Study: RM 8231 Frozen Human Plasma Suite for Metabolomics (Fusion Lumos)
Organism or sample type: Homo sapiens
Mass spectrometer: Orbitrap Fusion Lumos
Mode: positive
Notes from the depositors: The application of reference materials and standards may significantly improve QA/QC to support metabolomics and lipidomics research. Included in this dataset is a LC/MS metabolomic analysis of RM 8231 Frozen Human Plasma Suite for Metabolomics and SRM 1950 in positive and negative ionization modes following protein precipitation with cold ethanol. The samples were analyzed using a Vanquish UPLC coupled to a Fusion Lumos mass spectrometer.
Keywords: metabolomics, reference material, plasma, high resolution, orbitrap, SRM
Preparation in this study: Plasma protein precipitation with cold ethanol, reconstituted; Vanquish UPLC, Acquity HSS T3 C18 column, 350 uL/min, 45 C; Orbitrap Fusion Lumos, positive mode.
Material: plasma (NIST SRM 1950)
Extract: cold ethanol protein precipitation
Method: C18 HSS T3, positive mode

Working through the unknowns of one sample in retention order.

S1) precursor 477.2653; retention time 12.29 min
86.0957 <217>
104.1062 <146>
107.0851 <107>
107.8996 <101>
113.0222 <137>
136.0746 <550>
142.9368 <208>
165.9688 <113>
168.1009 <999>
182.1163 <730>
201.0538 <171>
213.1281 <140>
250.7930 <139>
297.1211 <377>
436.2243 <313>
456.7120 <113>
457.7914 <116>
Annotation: Fragments with one fitting formula: 168.1009 C9H14NO2+, 136.0746 C8H10NO+, 113.0222 C5H5O3+, 107.0851 C8H11+, 104.1062 C5H14NO+, 86.0957 C5H12N+.

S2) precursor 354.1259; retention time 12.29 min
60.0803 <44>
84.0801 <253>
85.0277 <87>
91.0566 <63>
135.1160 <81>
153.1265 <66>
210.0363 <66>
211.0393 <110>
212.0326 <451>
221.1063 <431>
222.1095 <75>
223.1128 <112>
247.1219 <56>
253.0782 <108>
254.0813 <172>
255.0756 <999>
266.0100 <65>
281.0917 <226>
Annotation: Ion formula C19H20N3O2S+; adduct and structure open. A better scan would help confirm this. Much of the strong signal is not assigned to this ion.

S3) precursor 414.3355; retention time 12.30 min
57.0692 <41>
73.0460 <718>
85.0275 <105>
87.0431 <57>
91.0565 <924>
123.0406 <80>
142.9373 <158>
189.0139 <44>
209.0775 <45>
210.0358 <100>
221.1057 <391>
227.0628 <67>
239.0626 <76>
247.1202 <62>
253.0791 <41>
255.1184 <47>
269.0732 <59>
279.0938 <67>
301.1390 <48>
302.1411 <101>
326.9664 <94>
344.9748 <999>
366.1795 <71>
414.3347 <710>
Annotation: Fragments with one fitting formula: 87.0431 C4H7O2+, 85.0275 C4H5O2+.

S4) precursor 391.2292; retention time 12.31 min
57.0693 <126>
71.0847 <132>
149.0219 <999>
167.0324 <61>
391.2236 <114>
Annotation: Fragments with one fitting formula: 71.0847 C5H11+, 57.0693 C4H9+. Ranked ion formulas (unconfirmed): C17H36NaO8+ (score 0.25, explains 82%).

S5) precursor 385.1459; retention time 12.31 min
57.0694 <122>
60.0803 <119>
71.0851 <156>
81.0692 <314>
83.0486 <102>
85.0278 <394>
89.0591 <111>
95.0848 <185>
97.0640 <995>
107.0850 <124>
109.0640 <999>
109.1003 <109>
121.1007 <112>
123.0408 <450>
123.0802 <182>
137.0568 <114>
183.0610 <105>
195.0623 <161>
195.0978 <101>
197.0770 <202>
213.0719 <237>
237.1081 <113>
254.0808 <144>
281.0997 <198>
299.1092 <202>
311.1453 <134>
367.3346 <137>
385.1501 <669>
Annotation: Best ion formula, uncertain: C16H26NaO9+. Confidence 0.63.
Peak formulas, by exact mass: 57.0694 C4H9+; 71.0851 C5H11+; 81.0692 C6H9+; 83.0486 C5H7O+; 85.0278 C4H5O2+; 89.0591 C4H9O2+; 95.0848 C7H11+; 97.0640 C6H9O+; 107.0850 C8H11+; 109.0640 C7H9O+; 109.1003 C8H13+; 121.1007 C9H13+; 123.0408 C5H8NaO2+; 123.0802 C8H11O+; 137.0568 C6H10NaO2+; 183.0610 C7H12NaO4+; 195.0623 C8H12NaO4+ loss of C8H14O5; 195.0978 C9H16NaO3+ loss of C7H10O6; 197.0770 C8H14NaO4+ loss of C8H12O5; 213.0719 C8H14NaO5+ loss of C8H12O4; 237.1081 C11H18NaO4+ loss of C5H8O5; 281.0997 C14H17O6+ loss of C2H9NaO3; 299.1092 C12H20NaO7+ loss of C4H6O2; 311.1453 C14H24NaO6+ loss of C2H2O3

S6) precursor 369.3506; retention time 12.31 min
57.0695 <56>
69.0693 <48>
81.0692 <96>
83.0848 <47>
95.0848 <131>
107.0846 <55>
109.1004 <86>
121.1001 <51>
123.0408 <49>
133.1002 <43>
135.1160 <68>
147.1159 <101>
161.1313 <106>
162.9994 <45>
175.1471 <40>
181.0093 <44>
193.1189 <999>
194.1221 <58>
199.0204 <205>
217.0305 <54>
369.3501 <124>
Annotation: C27H45+; most likely C27H48O2 as [M+H-2H2O]+. No structure assigned. Much of the strong signal is not assigned to this ion.

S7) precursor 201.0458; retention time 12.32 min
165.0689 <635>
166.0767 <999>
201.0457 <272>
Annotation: Tentatively 4-Chlorobenzhydrol, OC(c1ccccc1)c1ccc(Cl)cc1 (C13H11ClO, [M+H-H2O]+). Class: Benzene and substituted derivatives. Confidence 0.56.
Peak formulas, by exact mass: 165.0689 C13H9+ loss of HCl; 166.0767 C13H10+•; 201.0457 precursor
Possible structures for C13H11ClO [M+H-H2O]+ (probability): 4-Chlorobenzhydrol, OC(c1ccccc1)c1ccc(Cl)cc1: 56%; not listed: 44%

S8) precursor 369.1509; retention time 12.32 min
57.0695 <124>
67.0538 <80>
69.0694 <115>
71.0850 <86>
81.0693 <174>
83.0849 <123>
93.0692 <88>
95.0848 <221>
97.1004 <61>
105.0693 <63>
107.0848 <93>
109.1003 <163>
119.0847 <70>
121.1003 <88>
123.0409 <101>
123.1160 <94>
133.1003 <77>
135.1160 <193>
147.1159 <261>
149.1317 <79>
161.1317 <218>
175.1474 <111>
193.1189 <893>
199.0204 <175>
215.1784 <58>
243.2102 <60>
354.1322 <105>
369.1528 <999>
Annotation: Mass differences fit C6H8O6 to 193.1189. Fragments with one fitting formula: 161.1317 C12H17+, 149.1317 C11H17+, 147.1159 C11H15+, 135.1160 C10H15+, 133.1003 C10H13+, 123.1160 C9H15+, 121.1003 C9H13+, 119.0847 C9H11+, 109.1003 C8H13+, 107.0848 C8H11+, 105.0693 C8H9+, 97.1004 C7H13+, 95.0848 C7H11+, 93.0692 C7H9+, 83.0849 C6H11+, 81.0693 C6H9+, 71.0850 C5H11+, 69.0694 C5H9+, 67.0538 C5H7+, 57.0695 C4H9+. Ranked ion formulas (unconfirmed): C16H26NaO8+ (score 0.27, explains 96%).

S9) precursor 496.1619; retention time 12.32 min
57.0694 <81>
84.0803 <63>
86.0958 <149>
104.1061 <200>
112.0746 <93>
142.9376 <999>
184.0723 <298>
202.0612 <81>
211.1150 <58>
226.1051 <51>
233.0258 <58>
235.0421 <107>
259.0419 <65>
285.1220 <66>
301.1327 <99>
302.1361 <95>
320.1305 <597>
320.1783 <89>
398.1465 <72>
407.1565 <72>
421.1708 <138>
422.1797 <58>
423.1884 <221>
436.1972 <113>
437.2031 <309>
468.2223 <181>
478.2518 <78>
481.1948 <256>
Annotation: Mass differences fit C6H8O6 to 320.1305. Fragments with one fitting formula: 112.0746 C6H10NO+, 104.1061 C5H14NO+, 86.0958 C5H12N+, 84.0803 C5H10N+, 57.0694 C4H9+.

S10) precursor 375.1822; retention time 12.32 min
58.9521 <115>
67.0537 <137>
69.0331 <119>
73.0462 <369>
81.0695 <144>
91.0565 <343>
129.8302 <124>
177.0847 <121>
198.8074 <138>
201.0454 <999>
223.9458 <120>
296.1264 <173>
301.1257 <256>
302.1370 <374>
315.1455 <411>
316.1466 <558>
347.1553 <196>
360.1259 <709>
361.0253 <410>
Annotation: Likely Hydroxyzine, OCCOCCN1CCN(C(c2ccccc2)c2ccc(Cl)cc2)CC1 (C21H27ClN2O2, [M+H]+).

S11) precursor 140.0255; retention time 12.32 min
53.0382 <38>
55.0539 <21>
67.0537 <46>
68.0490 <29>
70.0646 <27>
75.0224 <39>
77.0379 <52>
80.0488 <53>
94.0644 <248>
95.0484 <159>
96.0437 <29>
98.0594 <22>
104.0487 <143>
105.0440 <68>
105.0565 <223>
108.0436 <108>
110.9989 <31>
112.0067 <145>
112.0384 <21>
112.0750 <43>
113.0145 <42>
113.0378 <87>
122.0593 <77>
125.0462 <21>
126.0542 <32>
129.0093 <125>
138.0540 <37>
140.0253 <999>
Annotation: Ion formula C7H7ClN+; adduct and structure open. Possibly formed in the source.

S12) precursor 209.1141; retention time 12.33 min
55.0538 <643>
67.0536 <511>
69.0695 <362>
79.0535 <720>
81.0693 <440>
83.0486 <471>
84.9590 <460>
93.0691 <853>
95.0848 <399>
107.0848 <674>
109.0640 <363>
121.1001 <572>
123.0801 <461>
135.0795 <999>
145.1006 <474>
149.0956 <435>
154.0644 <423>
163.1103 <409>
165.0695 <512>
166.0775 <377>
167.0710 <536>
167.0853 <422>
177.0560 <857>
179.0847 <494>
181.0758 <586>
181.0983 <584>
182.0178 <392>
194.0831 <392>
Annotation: Best ion formula, uncertain: C10H18NaO3+. Another ion of the same compound would help confirm this. Confidence 0.68.
Peak formulas, by exact mass: 55.0538 C4H7+ loss of C6H11NaO3; 67.0536 C5H7+ loss of C5H11NaO3; 69.0695 C5H9+ loss of C5H9NaO3; 79.0535 C6H7+ loss of C4H11NaO3; 81.0693 C6H9+ loss of C4H9NaO3; 83.0486 C5H7O+ loss of C5H11NaO2; 93.0691 C7H9+ loss of C3H9NaO3; 95.0848 C7H11+ loss of C3H7NaO3; 107.0848 C8H11+ loss of C2H7NaO3; 109.0640 C7H9O+ loss of C3H9NaO2; 121.1001 C9H13+ loss of CH5NaO3; 123.0801 C8H11O+ loss of C2H7NaO2; 135.0795 C9H11O+ loss of CH7NaO2; 149.0956 C10H13O+ loss of H5NaO2

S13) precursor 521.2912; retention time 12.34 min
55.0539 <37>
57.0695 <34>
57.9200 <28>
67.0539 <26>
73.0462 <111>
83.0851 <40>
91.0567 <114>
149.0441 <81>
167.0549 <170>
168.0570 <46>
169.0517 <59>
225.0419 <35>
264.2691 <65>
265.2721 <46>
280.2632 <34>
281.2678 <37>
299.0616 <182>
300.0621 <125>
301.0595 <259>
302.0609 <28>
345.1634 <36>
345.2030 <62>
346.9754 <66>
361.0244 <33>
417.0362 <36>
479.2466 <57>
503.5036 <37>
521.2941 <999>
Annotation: Fragments with one fitting formula: 167.0549 C6H7N4O2+, 83.0851 C6H11+, 67.0539 C5H7+, 57.0695 C4H9+, 55.0539 C4H7+.

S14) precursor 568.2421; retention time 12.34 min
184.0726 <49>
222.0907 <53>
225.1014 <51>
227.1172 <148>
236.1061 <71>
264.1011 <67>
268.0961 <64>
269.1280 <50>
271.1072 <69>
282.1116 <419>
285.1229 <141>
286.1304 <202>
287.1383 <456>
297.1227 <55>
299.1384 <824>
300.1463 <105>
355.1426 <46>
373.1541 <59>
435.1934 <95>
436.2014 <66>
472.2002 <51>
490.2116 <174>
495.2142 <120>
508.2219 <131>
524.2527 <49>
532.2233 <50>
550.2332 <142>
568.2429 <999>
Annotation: C33H34N3O6+; most likely C33H33N3O6 as [M+H]+. No structure assigned.

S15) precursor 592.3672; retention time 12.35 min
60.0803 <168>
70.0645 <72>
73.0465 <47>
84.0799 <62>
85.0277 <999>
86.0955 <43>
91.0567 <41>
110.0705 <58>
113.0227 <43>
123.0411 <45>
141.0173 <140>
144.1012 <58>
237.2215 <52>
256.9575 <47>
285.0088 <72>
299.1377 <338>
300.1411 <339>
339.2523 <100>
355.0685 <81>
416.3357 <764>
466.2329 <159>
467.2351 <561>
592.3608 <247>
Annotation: C29H54NO11+; most likely C29H53NO11 as [M+H]+. No structure assigned. Class: Fatty Acyls. A better scan would help confirm this. Confidence 0.78.
Peak formulas, by exact mass: 60.0803 C3H10N+; 70.0645 C4H8N+; 84.0799 C5H10N+; 85.0277 C4H5O2+; 86.0955 C5H12N+; 113.0227 C5H5O3+; 141.0173 C6H5O4+; 144.1012 C7H14NO2+; 300.1411 C14H22NO6+; 416.3357 C23H46NO5+ loss of C6H8O6; 592.3608 precursor
Possible structures for C29H53NO11 [M+H]+ (probability): C[N+](C)(C)CC(CC(=O)[O-])OC(=O)CCCCCCCCCCCCCCCOC1OC(C(=O)O)C(O)C(O)C1O (in silico): 12%; not listed: 88%

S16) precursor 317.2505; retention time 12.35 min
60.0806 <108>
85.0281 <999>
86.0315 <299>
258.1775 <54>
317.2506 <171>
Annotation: Ion formula C17H34NO4+; adduct and structure open. The selected precursor is its M+1 isotope peak. Confidence 0.94.

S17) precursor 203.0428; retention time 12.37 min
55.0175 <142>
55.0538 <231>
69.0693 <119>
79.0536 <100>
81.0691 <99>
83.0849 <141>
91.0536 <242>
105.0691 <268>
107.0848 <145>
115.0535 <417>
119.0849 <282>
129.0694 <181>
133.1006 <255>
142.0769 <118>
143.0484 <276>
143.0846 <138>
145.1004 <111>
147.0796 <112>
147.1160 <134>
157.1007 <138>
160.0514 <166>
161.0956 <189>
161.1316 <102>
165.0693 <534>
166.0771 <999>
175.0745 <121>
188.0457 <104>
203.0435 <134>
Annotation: Fragments with one fitting formula: 79.0536 C6H7+, 55.0538 C4H7+, 55.0175 C3H3O+.

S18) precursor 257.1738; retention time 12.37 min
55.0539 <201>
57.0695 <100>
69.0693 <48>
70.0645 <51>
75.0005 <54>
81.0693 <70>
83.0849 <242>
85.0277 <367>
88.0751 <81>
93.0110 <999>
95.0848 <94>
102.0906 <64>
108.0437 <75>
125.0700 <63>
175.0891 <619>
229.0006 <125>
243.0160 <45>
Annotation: Fragments with one fitting formula: 95.0848 C7H11+, 85.0277 C4H5O2+, 83.0849 C6H11+, 81.0693 C6H9+, 70.0645 C4H8N+, 57.0695 C4H9+, 55.0539 C4H7+.

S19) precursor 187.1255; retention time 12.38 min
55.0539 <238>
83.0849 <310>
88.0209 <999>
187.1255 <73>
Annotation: Likely 3-cyclohexyl-1,1-dimethylthiourea, CN(C)C(=S)NC1CCCCC1 (C9H18N2S, [M+H]+). Confidence 0.76.
Peak formulas, by exact mass: 55.0539 C4H7+ loss of C5H12N2S; 83.0849 C6H11+ from *C1CCCCC1; 88.0209 C3H6NS+ loss of C6H13N; 187.1255 precursor
Possible structures for C9H18N2S [M+H]+ (probability): 3-cyclohexyl-1,1-dimethylthiourea, CN(C)C(=S)NC1CCCCC1: 76%; not listed: 24%
